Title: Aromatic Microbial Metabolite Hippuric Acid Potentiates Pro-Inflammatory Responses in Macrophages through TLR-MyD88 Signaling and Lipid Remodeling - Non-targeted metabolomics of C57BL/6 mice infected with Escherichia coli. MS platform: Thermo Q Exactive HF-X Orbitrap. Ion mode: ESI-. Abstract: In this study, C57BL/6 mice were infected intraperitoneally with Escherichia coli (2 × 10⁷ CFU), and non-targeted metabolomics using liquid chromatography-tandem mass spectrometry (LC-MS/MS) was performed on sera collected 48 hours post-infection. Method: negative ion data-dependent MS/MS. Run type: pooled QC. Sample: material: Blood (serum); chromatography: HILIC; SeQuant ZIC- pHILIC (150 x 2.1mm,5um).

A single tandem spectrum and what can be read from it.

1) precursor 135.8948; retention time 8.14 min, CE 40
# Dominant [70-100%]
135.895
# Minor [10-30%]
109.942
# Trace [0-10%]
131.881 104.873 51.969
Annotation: Reads as inorganic or metal-containing ion. The spectrum may be mixed.
